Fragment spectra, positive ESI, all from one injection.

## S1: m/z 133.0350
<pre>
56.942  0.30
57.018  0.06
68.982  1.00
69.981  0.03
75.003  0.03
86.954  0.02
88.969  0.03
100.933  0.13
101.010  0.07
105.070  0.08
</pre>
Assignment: Probably not a sample metabolite as such: magnesium adduct ion, MgC3H9O4+. Confidence 0.74. Retention time: 10.7 min.

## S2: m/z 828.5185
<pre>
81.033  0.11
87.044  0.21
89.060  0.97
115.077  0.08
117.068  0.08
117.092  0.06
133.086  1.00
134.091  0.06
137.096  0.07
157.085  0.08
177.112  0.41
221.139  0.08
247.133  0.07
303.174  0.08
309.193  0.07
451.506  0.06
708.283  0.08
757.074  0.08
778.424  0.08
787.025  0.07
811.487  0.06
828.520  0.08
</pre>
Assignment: Assigned ions: 303.174 C22H23O+, 177.112 C8H17O4+, 133.086 C6H13O3+, 89.060 C4H9O2+, 87.044 C4H7O2+, 81.033 C5H5O+. [M+NH4]+ of C36H74O19, probably OCCOCCOCCOCCOCCOCCOCCOCCOCCOCCOCCOCCOCCOCCOCCOCCOCCOCCO. Class: Organooxygen compounds. Confidence 0.70. Retention time: 10.5 min.
Candidates for C36H74O19 [M+NH4]+, with the chance of each: OCCOCCOCCOCCOCCOCCOCCOCCOCCOCCOCCOCCOCCOCCOCCOCCOCCOCCO: 70%; something else: 30%

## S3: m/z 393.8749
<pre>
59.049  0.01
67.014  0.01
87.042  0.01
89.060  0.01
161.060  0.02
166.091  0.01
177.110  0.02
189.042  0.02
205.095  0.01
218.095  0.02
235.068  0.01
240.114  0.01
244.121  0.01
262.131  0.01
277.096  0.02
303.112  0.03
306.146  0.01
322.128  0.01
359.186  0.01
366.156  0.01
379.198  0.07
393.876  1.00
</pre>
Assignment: No formula scored well. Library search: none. Retention time: 11.4 min.

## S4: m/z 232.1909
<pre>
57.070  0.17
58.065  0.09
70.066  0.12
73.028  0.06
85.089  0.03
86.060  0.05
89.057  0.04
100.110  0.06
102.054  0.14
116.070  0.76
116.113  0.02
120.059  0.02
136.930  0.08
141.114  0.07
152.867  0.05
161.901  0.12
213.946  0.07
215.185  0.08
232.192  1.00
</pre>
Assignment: Fragments: 116.070 C5H10NO2+, 102.054 C4H8NO2+, 70.066 C4H8N+, 57.070 C4H9+. Best ion formula, uncertain: C12H26NO3+. Confidence 0.74. Retention time: 10.4 min.

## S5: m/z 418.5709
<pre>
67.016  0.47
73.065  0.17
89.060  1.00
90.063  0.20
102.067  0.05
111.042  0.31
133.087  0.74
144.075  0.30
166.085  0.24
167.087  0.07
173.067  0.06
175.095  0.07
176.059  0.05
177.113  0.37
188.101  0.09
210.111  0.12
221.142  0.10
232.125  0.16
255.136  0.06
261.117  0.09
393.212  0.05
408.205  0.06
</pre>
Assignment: No formula scored well. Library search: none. Retention time: 11.7 min.

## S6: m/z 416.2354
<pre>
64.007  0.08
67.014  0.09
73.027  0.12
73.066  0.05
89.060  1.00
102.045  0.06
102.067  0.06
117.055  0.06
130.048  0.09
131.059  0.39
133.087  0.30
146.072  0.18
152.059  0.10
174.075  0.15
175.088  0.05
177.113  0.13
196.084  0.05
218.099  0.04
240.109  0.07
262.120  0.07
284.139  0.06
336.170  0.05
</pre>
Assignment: No formula scored well. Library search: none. Retention time: 11.7 min.

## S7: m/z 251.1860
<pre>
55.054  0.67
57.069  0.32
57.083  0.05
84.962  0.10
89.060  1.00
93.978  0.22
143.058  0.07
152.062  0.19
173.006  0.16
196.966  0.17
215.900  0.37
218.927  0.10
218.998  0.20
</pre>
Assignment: Fragments: 89.060 C4H9O2+, 57.069 C4H9+, 55.054 C4H7+. C12H27O5+; most likely C12H26O5 as [M+H]+. No structure assigned. Confidence 0.80. Retention time: 11.0 min.
Candidates for C12H26O5 [M+H]+, with the chance of each: Tetraethyleneglycol monobutyl ether, CCCCOCCOCCOCCOCCO: 13%; something else: 87%

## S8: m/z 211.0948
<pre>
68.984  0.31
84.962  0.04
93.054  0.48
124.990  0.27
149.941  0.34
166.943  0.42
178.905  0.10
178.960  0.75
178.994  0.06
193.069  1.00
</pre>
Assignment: Composition C9H16NaO4+; not identified further. Another ion of the same compound would help confirm this. Much of the strong signal is not assigned to this ion. Retention time: 10.6 min.

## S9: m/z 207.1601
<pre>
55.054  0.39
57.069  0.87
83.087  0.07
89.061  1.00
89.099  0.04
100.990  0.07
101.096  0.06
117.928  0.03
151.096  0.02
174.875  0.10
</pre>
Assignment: [M+H]+ of C10H22O4, probably Triethylene glycol monobutyl ether, CCCCOCCOCCOCCO. A better scan would help confirm this. Confidence 0.85. Retention time: 10.5 min.
Candidates for C10H22O4 [M+H]+, with the chance of each: Triethylene glycol monobutyl ether, CCCCOCCOCCOCCO: 85%; something else: 15%

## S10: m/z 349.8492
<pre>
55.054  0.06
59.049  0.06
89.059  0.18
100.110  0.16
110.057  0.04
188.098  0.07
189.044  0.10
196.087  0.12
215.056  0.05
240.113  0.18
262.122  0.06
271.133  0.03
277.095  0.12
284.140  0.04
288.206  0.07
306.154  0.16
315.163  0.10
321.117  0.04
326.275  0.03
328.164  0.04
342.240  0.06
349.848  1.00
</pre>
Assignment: No formula scored well. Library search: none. Retention time: 11.1 min.

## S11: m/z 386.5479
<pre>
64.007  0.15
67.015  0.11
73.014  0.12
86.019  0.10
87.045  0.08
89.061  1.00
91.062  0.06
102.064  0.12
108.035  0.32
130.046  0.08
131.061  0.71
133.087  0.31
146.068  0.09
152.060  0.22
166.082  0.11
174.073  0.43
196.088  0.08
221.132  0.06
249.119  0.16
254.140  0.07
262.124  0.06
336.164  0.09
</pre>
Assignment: No formula scored well. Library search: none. Retention time: 11.4 min.

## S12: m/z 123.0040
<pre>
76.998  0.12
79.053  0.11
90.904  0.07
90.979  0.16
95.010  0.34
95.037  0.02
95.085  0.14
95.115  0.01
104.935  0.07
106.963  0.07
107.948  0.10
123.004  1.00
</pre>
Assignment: Reads as inorganic or metal-containing ion. A better scan would help confirm this. Confidence 0.64. Retention time: 10.9 min.

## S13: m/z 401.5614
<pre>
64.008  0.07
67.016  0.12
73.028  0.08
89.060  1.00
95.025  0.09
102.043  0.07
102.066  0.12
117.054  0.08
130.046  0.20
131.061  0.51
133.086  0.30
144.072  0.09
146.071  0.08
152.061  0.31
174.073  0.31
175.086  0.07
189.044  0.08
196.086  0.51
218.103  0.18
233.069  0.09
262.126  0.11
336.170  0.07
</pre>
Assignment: No formula scored well. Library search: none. Retention time: 11.6 min.

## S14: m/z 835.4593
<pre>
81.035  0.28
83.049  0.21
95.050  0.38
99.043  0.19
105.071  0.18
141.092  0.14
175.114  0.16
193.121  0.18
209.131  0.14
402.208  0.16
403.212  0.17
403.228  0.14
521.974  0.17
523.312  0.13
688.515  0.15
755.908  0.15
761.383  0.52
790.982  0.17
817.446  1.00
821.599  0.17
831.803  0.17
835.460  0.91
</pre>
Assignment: Mass differences fit H2O to 817.446. No formula scored well. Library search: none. Retention time: 10.6 min.

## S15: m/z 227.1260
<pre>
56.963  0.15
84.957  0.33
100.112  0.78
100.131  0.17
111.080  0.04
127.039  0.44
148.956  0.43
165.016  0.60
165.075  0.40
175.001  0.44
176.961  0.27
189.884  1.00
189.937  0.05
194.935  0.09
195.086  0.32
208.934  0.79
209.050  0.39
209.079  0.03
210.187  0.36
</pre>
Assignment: No formula scored well. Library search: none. Retention time: 10.7 min.

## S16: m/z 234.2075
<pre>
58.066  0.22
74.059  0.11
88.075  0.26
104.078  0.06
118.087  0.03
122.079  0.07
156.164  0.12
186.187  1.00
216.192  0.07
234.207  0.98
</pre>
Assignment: Best ion formula, uncertain: C12H28NO3+. A better scan would help confirm this. Retention time: 10.4 min.

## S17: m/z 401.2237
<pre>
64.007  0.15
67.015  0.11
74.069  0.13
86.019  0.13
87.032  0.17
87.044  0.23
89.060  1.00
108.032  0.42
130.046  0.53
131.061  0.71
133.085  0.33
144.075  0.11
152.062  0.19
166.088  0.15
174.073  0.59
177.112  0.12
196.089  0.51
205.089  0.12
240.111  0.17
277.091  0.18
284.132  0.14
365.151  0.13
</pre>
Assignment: No formula scored well. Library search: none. Retention time: 11.5 min.

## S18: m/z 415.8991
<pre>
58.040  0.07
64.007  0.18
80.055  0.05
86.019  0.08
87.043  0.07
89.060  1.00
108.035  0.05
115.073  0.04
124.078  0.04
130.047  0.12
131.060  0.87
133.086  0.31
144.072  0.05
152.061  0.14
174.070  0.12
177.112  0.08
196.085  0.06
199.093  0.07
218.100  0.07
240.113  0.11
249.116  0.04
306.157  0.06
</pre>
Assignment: No formula scored well. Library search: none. Retention time: 11.6 min.

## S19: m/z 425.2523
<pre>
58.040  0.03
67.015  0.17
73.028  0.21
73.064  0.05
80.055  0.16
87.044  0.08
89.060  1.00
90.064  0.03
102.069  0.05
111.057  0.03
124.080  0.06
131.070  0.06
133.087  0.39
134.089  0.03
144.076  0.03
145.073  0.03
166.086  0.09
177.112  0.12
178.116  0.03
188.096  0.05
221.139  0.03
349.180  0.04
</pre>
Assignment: No formula scored well. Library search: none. Retention time: 11.7 min.

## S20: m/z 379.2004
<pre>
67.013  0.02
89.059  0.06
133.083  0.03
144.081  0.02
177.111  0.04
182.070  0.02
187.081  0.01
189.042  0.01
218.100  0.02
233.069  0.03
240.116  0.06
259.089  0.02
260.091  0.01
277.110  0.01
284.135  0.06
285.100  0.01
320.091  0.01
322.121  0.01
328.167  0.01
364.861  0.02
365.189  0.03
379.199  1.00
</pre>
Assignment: No formula scored well. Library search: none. Retention time: 11.3 min.

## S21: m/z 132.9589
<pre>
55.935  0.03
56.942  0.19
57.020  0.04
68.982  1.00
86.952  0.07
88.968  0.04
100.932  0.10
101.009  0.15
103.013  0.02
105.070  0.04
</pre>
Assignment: Reads as inorganic or metal-containing ion. Confidence 0.80. Retention time: 10.7 min.

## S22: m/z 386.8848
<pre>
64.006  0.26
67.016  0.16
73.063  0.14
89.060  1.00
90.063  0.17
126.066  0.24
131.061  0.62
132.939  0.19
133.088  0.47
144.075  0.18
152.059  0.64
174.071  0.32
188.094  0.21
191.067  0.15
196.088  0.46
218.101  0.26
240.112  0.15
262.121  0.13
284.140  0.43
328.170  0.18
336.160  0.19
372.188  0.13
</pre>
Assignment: No formula scored well. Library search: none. Retention time: 11.5 min.

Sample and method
Organism: Mus musculus
Mass spectrometer: 6545 Q-TOF LC/MS
Study design: Bronchoalveolar lavage fluid from mice with or without induced acute respiratory distress syndrome was analysed by untargeted metabolomics. ARDS mice were treated with engineered extracellular vesicles carrying IL-10 or IL-4, and compared with sham-treated and LPS-only mice and with healthy controls.
Sample metadata: material: bronchoalveolar lavage fluid; treatment: IL-4 engineered extracellular vesicles; extract: chloroform-methanol-water (1:3:1); health: ARDS (acute respiratory distress syndrome); latitude and longitude as deposited: 40.00 N, 83.02 W
Title: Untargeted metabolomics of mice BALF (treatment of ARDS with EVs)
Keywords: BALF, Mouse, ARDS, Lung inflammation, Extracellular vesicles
